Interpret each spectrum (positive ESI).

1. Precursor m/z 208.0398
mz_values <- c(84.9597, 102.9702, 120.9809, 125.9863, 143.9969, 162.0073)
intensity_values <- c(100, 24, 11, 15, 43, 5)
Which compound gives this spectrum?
Probably not a sample metabolite as such: calcium adduct ion, CaC7H10N3O2+. Confidence 0.80. tR 13 s.

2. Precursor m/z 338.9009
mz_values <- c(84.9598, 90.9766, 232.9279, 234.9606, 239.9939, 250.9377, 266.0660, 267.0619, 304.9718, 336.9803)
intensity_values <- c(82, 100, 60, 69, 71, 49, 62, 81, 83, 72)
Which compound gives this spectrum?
Reads as inorganic or metal-containing ion. A better scan would help confirm this. Confidence 0.76. tR 13 s.

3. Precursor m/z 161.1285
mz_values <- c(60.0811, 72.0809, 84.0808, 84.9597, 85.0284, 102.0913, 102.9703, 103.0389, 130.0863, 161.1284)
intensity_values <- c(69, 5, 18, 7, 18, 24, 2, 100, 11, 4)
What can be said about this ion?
Ion formula probably C7H17N2O2+. Confidence 0.59. tR 14 s.
Peaks:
- 60.0811 = C3H10N+
- 72.0809 = C4H10N+ loss of C3H7NO2
- 84.0808 = C5H10N+ loss of C2H7NO2
- 85.0284 = C4H5O2+ loss of C3H12N2
- 102.0913 = C5H12NO+ loss of C2H5NO
- 130.0863 = C6H12NO2+ loss of CH5N
- 161.1284 = C7H17N2O2+ precursor

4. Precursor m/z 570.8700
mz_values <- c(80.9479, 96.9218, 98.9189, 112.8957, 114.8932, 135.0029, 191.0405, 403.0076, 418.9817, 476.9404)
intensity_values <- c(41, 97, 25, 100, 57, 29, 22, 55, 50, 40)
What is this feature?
Reads as inorganic or metal-containing ion. Confidence 0.80. tR 16 s.

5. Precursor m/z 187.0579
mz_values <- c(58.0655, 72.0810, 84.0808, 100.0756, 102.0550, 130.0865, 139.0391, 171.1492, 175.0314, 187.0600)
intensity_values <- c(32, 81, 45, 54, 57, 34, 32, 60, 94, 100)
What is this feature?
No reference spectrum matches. Formula: undetermined. tR 18 s.

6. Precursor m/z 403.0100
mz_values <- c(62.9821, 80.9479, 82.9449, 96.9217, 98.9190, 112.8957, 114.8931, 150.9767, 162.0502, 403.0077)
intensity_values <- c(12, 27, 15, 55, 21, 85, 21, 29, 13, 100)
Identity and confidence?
Reads as inorganic or metal-containing ion. Confidence 0.80. tR 18 s.

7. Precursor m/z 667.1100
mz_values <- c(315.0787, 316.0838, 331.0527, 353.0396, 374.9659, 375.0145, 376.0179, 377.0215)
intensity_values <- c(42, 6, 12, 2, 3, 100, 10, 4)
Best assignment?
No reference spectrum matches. Formula candidates: C26H28NaO19+ (score 0.36, explains 100%). tR 22 s.

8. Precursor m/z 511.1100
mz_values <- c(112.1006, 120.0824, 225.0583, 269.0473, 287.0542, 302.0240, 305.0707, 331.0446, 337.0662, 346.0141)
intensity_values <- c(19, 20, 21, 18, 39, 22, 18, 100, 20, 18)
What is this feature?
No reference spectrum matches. Formula: undetermined. Precursor loses C6H12O6 to 331.0446. tR 25 s.

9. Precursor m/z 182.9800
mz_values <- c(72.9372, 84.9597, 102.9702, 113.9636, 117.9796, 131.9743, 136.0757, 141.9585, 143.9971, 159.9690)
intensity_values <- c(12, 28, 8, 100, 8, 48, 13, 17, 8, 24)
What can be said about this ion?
Reads as inorganic or metal-containing ion. Confidence 0.80. tR 34 s.

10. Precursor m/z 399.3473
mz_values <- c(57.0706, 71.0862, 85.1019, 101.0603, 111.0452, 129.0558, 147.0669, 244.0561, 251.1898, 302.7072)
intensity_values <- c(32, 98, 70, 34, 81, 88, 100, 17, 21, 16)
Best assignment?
Ion formula probably C24H47O4+. The call may need more than this one scan. tR 135 s.

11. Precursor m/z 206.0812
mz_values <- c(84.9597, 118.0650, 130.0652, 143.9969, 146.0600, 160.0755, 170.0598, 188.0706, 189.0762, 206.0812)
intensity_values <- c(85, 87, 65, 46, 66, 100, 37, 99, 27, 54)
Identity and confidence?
[M+H]+ of C11H11NO3, probably Indolelactic acid, O=C(O)C(O)Cc1c[nH]c2ccccc12. Class: Indoles and derivatives. Confidence 0.88. tR 136 s.
Peaks:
- 118.0650 = C8H8N+ from *c1c[nH]c2ccccc12
- 130.0652 = C9H8N+ indolylmethyl (quinolinium)
- 146.0600 = C9H8NO+ loss of C2H4O2
- 160.0755 = C10H10NO+ loss of CH2O2
- 170.0598 = C11H8NO+ loss of 2 H2O
- 188.0706 = C11H10NO2+ loss of H2O
- 206.0812 = C11H12NO3+ precursor
Candidates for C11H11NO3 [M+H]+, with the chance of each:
- 0.88 Indolelactic acid, O=C(O)C(O)Cc1c[nH]c2ccccc12
- 0.12 other

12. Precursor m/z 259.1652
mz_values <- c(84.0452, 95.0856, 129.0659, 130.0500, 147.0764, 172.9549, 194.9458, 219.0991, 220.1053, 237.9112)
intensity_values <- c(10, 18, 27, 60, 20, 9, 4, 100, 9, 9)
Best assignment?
Composition C12H23N2O4+; not identified further. Class: Carboxylic acids and derivatives. Confidence 0.99. tR 144 s.
Peaks:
- 84.0452 = C4H6NO+
- 95.0856 = C7H11+
- 129.0659 = C5H9N2O2+
- 130.0500 = C5H8NO3+
- 147.0764 = C5H11N2O3+

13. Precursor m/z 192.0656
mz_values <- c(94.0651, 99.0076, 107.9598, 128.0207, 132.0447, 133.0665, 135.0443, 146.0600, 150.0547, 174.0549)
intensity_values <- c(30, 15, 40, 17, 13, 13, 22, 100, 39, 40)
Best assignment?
C10H10NO3+; most likely C10H9NO3 as [M+H]+. No structure assigned. Confidence 0.80. tR 158 s.
Peaks:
- 94.0651 = C6H8N+ loss of C4H2O3
- 99.0076 = C4H3O3+ loss of C6H7N
- 132.0447 = C8H6NO+ loss of C2H4O2
- 135.0443 = C8H7O2+ loss of C2H3NO
- 146.0600 = C9H8NO+ loss of CH2O2
- 150.0547 = C8H8NO2+ loss of C2H2O
- 174.0549 = C10H8NO2+ loss of H2O

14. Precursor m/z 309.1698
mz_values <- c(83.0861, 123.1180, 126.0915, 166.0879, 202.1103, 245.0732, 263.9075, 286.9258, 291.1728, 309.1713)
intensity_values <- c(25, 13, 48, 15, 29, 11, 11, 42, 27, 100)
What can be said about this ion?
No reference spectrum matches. Formula: undetermined. Low-mass fragments fit 83.0861 C6H11+. tR 160 s.

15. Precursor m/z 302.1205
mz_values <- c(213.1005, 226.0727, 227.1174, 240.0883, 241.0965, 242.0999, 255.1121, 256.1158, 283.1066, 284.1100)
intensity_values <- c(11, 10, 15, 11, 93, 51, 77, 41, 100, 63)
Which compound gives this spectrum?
C16H17N2O4+; most likely C16H16N2O4 as [M+H]+. No structure assigned. What was isolated is the M+1 isotope of that ion. Confidence 0.72. tR 180 s.

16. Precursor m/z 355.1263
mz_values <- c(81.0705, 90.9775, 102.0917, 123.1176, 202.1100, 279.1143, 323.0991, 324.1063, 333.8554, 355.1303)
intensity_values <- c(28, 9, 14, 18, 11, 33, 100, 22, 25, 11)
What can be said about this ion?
Ion formula probably C17H20N2NaO5+. Confidence 0.77. tR 182 s.
Peaks:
- 81.0705 = C6H9+
- 102.0917 = C5H12NO+
- 123.1176 = C9H15+
- 202.1100 = C12H14N2O+•
- 279.1143 = C17H15N2O2+ loss of H5NaO3
- 323.0991 = C16H16N2NaO4+ loss of CH4O
- 324.1063 = C16H17N2NaO4+•
- 355.1303 = C17H20N2NaO5+ precursor

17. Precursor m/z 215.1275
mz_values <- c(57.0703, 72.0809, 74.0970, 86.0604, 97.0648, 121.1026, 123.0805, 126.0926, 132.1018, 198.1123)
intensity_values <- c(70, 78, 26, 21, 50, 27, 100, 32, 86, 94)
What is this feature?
Ion formula probably C11H19O4+. A better scan would help confirm this. Some main peaks are unassigned, so the spectrum may be mixed. tR 189 s.

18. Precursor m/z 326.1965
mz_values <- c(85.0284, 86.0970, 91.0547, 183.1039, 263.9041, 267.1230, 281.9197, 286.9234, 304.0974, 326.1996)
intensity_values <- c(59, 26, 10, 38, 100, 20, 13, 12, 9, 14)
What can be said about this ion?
Ion formula probably C17H28NO5+. The call may need more than this one scan. Some main peaks are unassigned, so the spectrum may be mixed. tR 193 s.

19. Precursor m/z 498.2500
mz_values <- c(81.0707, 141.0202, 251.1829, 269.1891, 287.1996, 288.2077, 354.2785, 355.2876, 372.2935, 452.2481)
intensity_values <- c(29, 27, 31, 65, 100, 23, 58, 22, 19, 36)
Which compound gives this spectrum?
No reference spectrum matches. Formula candidates: C25H40NO7S+ (score 0.22, explains 80%). Low-mass fragments fit 81.0707 C6H9+. tR 202 s.

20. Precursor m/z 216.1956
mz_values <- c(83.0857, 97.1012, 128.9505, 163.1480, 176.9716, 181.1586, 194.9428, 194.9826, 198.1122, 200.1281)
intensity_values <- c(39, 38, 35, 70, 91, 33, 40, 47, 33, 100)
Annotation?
Composition C12H26NO2+; not identified further. tR 202 s.

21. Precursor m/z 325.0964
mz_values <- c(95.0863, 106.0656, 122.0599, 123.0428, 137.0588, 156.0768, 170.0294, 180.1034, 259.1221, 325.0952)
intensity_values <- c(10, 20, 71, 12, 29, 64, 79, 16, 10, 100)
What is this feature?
C13H17N4O4S+; most likely C13H16N4O4S as [M+H]+. No structure assigned. Class: Benzene and substituted derivatives. Confidence 0.96. tR 215 s.
Peaks:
- 95.0863 = C7H11+
- 106.0656 = C7H8N+
- 122.0599 = C7H8NO+
- 123.0428 = C5H5N3O+•
- 137.0588 = C8H9O2+
- 156.0768 = C6H10N3O2+
- 325.0952 = C13H17N4O4S+ precursor
Candidates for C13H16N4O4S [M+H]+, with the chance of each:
- 0.15 CNc1ccc(S(=O)(=O)Nc2cc(OC)nc(OC)n2)cc1 (in silico)
- 0.85 other

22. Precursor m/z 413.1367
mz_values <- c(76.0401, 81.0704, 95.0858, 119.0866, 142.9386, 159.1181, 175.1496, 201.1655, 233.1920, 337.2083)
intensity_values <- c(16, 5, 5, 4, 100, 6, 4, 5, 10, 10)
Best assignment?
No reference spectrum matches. Formula: undetermined. Low-mass fragments fit 81.0704 C6H9+, 76.0401 C2H6NO2+. tR 225 s.

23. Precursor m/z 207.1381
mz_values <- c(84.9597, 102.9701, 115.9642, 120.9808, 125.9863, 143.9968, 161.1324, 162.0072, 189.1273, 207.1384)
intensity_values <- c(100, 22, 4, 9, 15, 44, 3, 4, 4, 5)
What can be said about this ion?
Composition C13H19O2+; not identified further. This ion alone may not settle the call. Some main peaks are unassigned, so the spectrum may be mixed. tR 231 s.

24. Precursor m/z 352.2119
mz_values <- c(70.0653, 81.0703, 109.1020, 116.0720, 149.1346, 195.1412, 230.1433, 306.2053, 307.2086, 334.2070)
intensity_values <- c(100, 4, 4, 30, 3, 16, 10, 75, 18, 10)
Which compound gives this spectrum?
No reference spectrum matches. Formula: undetermined. Precursor loses CH2O2 to 306.2053. Low-mass fragments fit 70.0653 C4H8N+. Often a marker: 70.0653 (proline immonium); isomers are possible. tR 235 s.

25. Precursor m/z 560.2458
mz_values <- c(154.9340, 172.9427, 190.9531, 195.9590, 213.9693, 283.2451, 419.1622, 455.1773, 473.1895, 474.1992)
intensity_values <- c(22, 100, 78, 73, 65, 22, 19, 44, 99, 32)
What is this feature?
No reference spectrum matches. Formula: undetermined. tR 240 s.

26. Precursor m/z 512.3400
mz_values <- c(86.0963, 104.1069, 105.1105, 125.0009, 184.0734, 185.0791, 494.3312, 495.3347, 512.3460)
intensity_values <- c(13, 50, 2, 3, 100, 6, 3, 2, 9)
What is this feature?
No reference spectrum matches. Formula: undetermined. Low-mass fragments fit 104.1069 C5H14NO+, 86.0963 C5H12N+. Often a marker: 104.1069 (choline); isomers are possible. tR 242 s.

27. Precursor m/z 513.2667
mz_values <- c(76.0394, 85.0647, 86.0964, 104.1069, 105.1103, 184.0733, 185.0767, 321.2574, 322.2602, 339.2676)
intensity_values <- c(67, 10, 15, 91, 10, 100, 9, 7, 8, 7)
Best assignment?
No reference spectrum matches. Formula: undetermined. Low-mass fragments fit 104.1069 C5H14NO+, 86.0964 C5H12N+, 76.0394 C2H6NO2+. Often a marker: 104.1069 (choline); isomers are possible. tR 246 s.

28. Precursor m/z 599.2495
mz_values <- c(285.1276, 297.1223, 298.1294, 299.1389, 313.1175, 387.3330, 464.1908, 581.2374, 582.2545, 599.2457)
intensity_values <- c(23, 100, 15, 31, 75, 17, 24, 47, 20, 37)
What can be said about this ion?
Ion formula probably C33H35N4O7+. Class: Tetrapyrroles and derivatives. Confidence 0.86. tR 253 s.
Peaks:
- 285.1276 = C21H17O+
- 297.1223 = C17H17N2O3+
- 298.1294 = C14H20NO6+
- 299.1389 = C17H19N2O3+
- 313.1175 = C17H17N2O4+
- 581.2374 = C33H33N4O6+ loss of H2O
- 599.2457 = C33H35N4O7+ precursor

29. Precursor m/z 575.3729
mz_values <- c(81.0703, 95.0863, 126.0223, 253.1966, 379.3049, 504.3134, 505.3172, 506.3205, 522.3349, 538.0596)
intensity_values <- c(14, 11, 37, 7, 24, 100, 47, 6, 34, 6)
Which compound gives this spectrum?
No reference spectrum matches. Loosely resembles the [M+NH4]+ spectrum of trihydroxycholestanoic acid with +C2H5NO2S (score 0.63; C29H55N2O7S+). Formula: undetermined. Low-mass fragments fit 95.0863 C7H11+, 81.0703 C6H9+. tR 255 s.

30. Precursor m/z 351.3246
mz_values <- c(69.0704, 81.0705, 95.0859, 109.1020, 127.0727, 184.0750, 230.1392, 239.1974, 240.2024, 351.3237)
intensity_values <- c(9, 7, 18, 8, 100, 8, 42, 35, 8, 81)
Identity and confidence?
C19H39N6+; most likely C19H38N6 as [M+H]+. No structure assigned. Confidence 0.81. tR 291 s.
Peaks:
- 69.0704 = C5H9+
- 81.0705 = C6H9+
- 95.0859 = C7H11+
- 109.1020 = C8H13+
- 239.1974 = C11H23N6+
- 351.3237 = C19H39N6+ precursor
Candidates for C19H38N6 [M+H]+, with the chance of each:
- 0.15 CC(C)(C)CC(C)(C)Nc1nc(N)nc(NC(C)(C)CC(C)(C)C)n1 (in silico)
- 0.06 CCC(C)(C)C(C)(C)N(c1nc(N)nc(N)n1)C(C)(C)C(C)(C)CC
- 0.79 other

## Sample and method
Organism or sample type: Homo sapiens
Acquired on: Q Exactive
Preparation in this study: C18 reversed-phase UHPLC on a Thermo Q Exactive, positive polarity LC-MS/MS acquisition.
Method: C18 RP-UHPLC, positive mode, Q Exactive
Material: blood plasma
Title: ONR HumanStudy
Tags: Sleep
